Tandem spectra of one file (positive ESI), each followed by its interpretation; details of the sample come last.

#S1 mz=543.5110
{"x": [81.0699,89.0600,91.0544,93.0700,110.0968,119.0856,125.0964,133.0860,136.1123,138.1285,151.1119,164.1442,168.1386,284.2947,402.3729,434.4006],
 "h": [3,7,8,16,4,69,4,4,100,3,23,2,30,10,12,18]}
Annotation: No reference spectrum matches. Formula candidates: C32H67N2O4+ (score 0.23, explains 79%). Low-mass fragments fit 168.1386 C10H18NO+, 151.1119 C10H15O+, 136.1123 C9H14N+, 119.0856 C9H11+, 93.0700 C7H9+, 91.0544 C7H7+, 89.0600 C4H9O2+. Retention time: 5.8 min.

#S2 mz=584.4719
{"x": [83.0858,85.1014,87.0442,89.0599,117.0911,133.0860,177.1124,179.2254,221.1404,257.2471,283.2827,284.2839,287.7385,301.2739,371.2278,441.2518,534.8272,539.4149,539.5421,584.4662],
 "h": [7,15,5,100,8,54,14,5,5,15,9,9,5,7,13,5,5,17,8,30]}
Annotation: Tentatively CCCCCCCCCCCCCCOCCOCCOCCOCCOCCOCCOCCOCCO or a related isomer (C30H62O9, [M+NH4]+). Likely class: Organooxygen compounds. Retention time: 5.9 min.
Peak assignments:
83.0858: C6H11+
85.1014: C6H13+
87.0442: C4H7O2+
89.0599: C4H9O2+
117.0911: C6H13O2+
177.1124: C8H17O4+
257.2471: C16H33O2+
301.2739: C18H37O3+
371.2278: C16H35O9+
539.4149: C28H59O9+
Possible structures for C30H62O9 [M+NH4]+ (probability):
CCCCCCCCCCCCCCOCCOCCOCCOCCOCCOCCOCCOCCO: 61%
none of these: 39%

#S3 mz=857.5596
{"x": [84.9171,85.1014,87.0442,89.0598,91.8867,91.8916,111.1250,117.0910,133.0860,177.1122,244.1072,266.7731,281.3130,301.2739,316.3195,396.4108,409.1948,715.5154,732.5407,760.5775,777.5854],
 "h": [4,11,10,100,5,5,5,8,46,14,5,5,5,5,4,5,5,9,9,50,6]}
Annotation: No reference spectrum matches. Formula: undetermined. Low-mass fragments fit 117.0910 C6H13O2+, 89.0598 C4H9O2+, 87.0442 C4H7O2+, 85.1014 C6H13+. Commonly read as 89.0598 (polyethylene glycol unit), though other structures fit. Retention time: 6.2 min.

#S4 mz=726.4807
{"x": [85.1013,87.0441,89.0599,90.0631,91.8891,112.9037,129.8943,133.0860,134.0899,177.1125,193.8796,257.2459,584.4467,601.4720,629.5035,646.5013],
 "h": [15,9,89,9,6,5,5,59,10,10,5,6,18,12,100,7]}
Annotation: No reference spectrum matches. Formula: undetermined. Low-mass fragments fit 89.0599 C4H9O2+, 87.0441 C4H7O2+, 85.1013 C6H13+. Commonly read as 89.0599 (polyethylene glycol unit), though other structures fit. Retention time: 6.2 min.

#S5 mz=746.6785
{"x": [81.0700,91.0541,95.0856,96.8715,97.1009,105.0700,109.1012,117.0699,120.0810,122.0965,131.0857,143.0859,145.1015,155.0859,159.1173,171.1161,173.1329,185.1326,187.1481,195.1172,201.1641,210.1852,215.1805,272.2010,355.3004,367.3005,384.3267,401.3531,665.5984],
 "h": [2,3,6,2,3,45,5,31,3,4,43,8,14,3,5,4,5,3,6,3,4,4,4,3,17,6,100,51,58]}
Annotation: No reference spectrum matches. Formula: undetermined. Low-mass fragments fit 173.1329 C13H17+, 145.1015 C11H13+, 143.0859 C11H11+, 131.0857 C10H11+, 117.0699 C9H9+, 105.0700 C8H9+, 95.0856 C7H11+. Retention time: 7.4 min.

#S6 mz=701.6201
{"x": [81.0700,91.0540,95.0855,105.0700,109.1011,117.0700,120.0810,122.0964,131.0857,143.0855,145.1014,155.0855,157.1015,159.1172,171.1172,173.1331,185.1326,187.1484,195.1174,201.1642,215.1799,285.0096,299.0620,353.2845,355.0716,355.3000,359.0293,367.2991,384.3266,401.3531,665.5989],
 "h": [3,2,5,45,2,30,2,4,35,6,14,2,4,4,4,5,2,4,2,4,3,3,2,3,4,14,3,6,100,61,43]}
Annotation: Tentatively CCCCCCC(O)CCCCCCCCCCC(=O)NCc1cccc(CNC(=O)CCCCCCCCCCC(O)CCCCCC)c1 or a related isomer (C44H80N2O4, [M+H]+). Likely class: Fatty Acyls. Retention time: 7.4 min.
Peak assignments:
95.0855: C7H11+
105.0700: C8H9+
117.0700: C9H9+
131.0857: C10H11+
143.0855: C11H11+
145.1014: C11H13+
173.1331: C13H17+
187.1484: C14H19+
355.3000: C25H39O+
367.2991: C26H39O+
384.3266: C26H42NO+
401.3531: C26H45N2O+
665.5989: C44H77N2O2+
Possible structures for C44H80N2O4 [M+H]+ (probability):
CCCCCCC(O)CCCCCCCCCCC(=O)NCc1cccc(CNC(=O)CCCCCCCCCCC(O)CCCCCC)c1: 53%
none of these: 47%

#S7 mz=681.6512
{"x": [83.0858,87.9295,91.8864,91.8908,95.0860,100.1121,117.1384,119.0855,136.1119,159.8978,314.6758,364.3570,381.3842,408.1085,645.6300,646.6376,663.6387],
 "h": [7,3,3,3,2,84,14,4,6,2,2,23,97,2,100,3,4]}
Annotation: Tentatively CCCCCCC(O)CCCCCCCCCCC(=O)NCCCCCCNC(=O)CCCCCCCCCCC(O)CCCCCC or a related isomer (C42H84N2O4, [M+H]+). Likely class: Fatty Acyls. Retention time: 7.7 min.
Peak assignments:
83.0858: C6H11+
100.1121: C6H14N+
117.1384: C6H17N2+
119.0855: C9H11+
136.1119: C9H14N+
364.3570: C24H46NO+
381.3842: C24H49N2O+
645.6300: C42H81N2O2+
663.6387: C42H83N2O3+
Possible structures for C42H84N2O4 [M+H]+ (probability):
CCCCCCC(O)CCCCCCCCCCC(=O)NCCCCCCNC(=O)CCCCCCCCCCC(O)CCCCCC: 58%
none of these: 42%

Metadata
Acquired on: Q Exactive
Study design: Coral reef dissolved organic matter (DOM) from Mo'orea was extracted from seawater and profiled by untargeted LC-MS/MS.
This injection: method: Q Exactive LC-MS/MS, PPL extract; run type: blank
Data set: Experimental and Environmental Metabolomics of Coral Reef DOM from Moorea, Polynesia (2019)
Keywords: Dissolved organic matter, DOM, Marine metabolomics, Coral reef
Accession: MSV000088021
